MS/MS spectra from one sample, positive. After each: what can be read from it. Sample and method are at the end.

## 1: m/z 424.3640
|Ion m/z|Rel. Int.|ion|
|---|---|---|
|57.071|298|C4H9+|
|71.086|293|C5H11+|
|85.102|250|C6H13+|
|89.060|1000||
|129.835|156||
|133.086|402||
|175.172|168||
|224.197|173||
|285.163|211||
Likely Laureth-5, CCCCCCCCCCCCOCCOCCOCCOCCOCCO or a close isomer (C22H46O6, [M+NH4]+). Class: Organooxygen compounds. Confidence 0.72. It comes off at 1.5 min. Energy setting: 30.
Ranked candidates for C22H46O6 [M+NH4]+: Laureth-5, CCCCCCCCCCCCOCCOCCOCCOCCOCCO 0.72; none of these 0.28

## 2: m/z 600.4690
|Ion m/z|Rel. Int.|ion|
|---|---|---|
|55.955|342||
|59.061|715||
|71.086|412|C5H11+|
|89.060|1000|C4H9O2+|
|263.190|386|C16H25NO2+•|
Best ion formula, uncertain: C30H66NO10+. Confidence 0.83. It comes off at 1.4 min. Energy setting: 30.

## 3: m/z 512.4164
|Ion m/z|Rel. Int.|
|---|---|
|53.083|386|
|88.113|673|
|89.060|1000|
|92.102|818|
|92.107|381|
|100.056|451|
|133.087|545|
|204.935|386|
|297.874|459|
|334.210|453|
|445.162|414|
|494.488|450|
Best ion formula, uncertain: C26H58NO8+. Some main peaks are unassigned, so the spectrum may be mixed. It comes off at 1.6 min. Energy setting: 30.

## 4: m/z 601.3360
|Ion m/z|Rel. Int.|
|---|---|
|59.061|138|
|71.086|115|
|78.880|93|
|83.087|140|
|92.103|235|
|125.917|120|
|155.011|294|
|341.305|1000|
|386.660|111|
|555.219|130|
The ion is C27H54O12P+. This scan alone may not settle the call. It comes off at 1.5 min. Energy setting: 30.

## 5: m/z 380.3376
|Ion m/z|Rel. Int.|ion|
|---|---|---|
|89.060|1000||
|92.102|237||
|195.124|314|C8H19O5+|
|293.013|272||
|350.047|211||
[M+NH4]+ of C20H42O5; a weak lead is 3,6,9,12-Tetraoxatetracosan-1-ol, CCCCCCCCCCCCOCCOCCOCCOCCO or something close to it. Confidence 0.60. It comes off at 1.6 min. Energy setting: 30.
Ranked candidates for C20H42O5 [M+NH4]+: 3,6,9,12-Tetraoxatetracosan-1-ol, CCCCCCCCCCCCOCCOCCOCCOCCO 0.60; none of these 0.40

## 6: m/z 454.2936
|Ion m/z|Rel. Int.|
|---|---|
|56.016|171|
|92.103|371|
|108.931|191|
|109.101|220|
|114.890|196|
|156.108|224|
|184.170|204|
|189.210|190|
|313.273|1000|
Best ion formula, uncertain: C21H45NO7P+. It comes off at 1.5 min. Energy setting: 30.

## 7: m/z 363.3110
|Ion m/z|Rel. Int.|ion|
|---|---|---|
|57.071|385|C4H9+|
|89.060|1000||
|92.104|316||
|116.078|208||
|133.086|291||
|150.867|207||
|173.162|206||
Likely 3,6,9,12-Tetraoxatetracosan-1-ol, CCCCCCCCCCCCOCCOCCOCCOCCO or a close isomer (C20H42O5, [M+H]+). Class: Organooxygen compounds. Confidence 0.82. It comes off at 1.6 min. Energy setting: 30.
Ranked candidates for C20H42O5 [M+H]+: 3,6,9,12-Tetraoxatetracosan-1-ol, CCCCCCCCCCCCOCCOCCOCCOCCO 0.49; 1-[2-[2-[2-(2-hexoxyethoxy)ethoxy]ethoxy]ethoxy]hexane, CCCCCCOCCOCCOCCOCCOCCCCCC 0.06; 1-[2-[2-[2-(2-butoxyethoxy)ethoxy]ethoxy]ethoxy]octane, CCCCCCCCOCCOCCOCCOCCOCCCC 0.05; none of these 0.40

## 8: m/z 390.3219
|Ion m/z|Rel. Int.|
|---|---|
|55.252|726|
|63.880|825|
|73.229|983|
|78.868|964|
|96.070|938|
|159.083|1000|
The ion is C21H44NO5+. This scan alone may not settle the call. Some main peaks are unassigned, so the spectrum may be mixed. It comes off at 1.5 min. Energy setting: 30.

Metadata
Organism or sample type: Homo sapiens
Instrument: Thermo Q Exactive Orbitrap
This injection: material: melanoma cells; extract: methanol; method: positive ion mode, C18 reversed phase; strain: A375; chromatography: Reversed phase; Phenomenex Kinetex C18 (30 x 2.1mm,1.7 um)
Dataset: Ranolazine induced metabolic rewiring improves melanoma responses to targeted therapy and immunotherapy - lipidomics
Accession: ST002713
